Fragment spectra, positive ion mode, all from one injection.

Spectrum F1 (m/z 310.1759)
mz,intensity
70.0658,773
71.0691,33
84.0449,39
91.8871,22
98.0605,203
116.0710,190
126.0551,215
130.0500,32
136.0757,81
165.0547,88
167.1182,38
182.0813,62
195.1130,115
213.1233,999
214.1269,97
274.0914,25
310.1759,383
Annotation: [M+H]+ of C15H23N3O4; probably Pro-Pro-Pro, O=C(O)C1CCCN1C(=O)C1CCCN1C(=O)C1CCCN1 or a near isomer. Elutes at 0.6 min.
Structure candidates for C15H23N3O4 [M+H]+, most likely first: Pro-Pro-Pro, O=C(O)C1CCCN1C(=O)C1CCCN1C(=O)C1CCCN1 77% | something else 23%
Peak assignments: m/z 310.1759 C15H24N3O4+ (precursor) | m/z 213.1233 C10H17N2O3+ (loss of C5H7NO) | m/z 195.1130 C10H15N2O2+ | m/z 182.0813 C9H12NO3+ | m/z 165.0547 C9H9O3+ | m/z 136.0757 C8H10NO+ | m/z 126.0551 C6H8NO2+ | m/z 116.0710 C5H10NO2+ | m/z 98.0605 C5H8NO+ | m/z 70.0658 C4H8N+

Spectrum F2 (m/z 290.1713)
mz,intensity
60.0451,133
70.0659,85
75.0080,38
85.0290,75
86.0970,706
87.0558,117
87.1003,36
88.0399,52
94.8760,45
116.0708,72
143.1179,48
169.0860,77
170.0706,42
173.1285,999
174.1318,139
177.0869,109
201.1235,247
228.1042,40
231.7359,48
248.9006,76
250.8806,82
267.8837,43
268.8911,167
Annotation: Likely formula C12H23N3O5 ([M+H]+, ion C12H24N3O5+). Elutes at 0.6 min.
Peak assignments: m/z 201.1235 C9H17N2O3+ (loss of C3H7NO2) | m/z 177.0869 C6H13N2O4+ | m/z 173.1285 C8H17N2O2+ | m/z 169.0860 C9H13O3+ | m/z 143.1179 C7H15N2O+ | m/z 116.0708 C5H10NO2+ | m/z 88.0399 C3H6NO2+ | m/z 87.0558 C3H7N2O+ | m/z 86.0970 C5H12N+ | m/z 85.0290 C4H5O2+ | m/z 70.0659 C4H8N+ | m/z 60.0451 C2H6NO+

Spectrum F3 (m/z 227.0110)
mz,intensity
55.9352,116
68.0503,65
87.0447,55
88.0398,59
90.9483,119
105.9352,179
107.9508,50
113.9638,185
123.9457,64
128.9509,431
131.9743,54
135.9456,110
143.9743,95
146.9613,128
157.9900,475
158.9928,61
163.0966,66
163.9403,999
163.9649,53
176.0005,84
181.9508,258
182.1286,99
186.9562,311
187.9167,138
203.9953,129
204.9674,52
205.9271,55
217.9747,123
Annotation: Likely inorganic or metal-containing ion. Elutes at 0.6 min.

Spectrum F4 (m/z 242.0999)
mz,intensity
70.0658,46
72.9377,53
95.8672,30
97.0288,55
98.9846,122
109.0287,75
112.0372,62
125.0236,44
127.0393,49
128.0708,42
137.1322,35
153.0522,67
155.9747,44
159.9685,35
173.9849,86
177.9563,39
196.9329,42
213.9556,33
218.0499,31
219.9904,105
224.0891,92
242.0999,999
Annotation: Likely formula C9H17NO5 ([M+Na]+, ion C9H17NNaO5+). Elutes at 0.6 min.
Structure candidates for C9H17NO5 [M+Na]+, most likely first: pantothenic acid, CC(C)(CO)C(O)C(=O)NCCC(=O)O 29% | something else 71%
Peak assignments: m/z 242.0999 C9H17NNaO5+ (precursor) | m/z 224.0891 C9H15NNaO4+ (loss of H2O) | m/z 153.0522 C6H10NaO3+ (loss of C3H7NO2) | m/z 128.0708 C6H10NO2+ | m/z 127.0393 C6H7O3+ | m/z 125.0236 C6H5O3+ | m/z 112.0372 C3H7NNaO2+ | m/z 109.0287 C6H5O2+ | m/z 97.0288 C5H5O2+ | m/z 70.0658 C4H8N+

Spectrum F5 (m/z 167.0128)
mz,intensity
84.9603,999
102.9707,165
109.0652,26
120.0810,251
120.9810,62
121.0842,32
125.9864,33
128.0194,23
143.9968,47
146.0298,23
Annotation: Likely calcium adduct ion: CaC5H7N2O2+. Elutes at 0.6 min.

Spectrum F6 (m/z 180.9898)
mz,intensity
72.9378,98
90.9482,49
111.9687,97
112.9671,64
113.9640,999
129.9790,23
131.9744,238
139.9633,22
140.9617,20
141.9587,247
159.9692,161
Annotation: Likely inorganic or metal-containing ion. Elutes at 0.6 min.

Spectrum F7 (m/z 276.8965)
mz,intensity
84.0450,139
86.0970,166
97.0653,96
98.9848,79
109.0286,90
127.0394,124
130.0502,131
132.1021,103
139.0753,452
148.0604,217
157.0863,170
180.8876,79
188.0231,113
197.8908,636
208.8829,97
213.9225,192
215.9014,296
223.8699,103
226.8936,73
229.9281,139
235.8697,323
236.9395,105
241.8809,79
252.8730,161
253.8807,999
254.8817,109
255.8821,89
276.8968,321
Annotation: Likely inorganic or metal-containing ion. This scan alone may not settle the call. Elutes at 0.6 min.

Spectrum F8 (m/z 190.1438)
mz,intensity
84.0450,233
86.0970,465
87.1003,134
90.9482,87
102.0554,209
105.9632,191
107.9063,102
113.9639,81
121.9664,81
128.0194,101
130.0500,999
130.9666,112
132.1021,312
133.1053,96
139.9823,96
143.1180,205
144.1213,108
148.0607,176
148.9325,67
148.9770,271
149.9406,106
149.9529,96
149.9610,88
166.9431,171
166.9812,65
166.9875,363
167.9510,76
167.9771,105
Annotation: Likely formula C9H19NO3 ([M+H]+, ion C9H20NO3+). Some main peaks are unassigned, so the spectrum may be mixed. Elutes at 0.6 min.

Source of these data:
Source: Homo sapiens
Acquired on: Q Exactive
Study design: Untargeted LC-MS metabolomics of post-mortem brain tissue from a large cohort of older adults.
Material: brain tissue
Project: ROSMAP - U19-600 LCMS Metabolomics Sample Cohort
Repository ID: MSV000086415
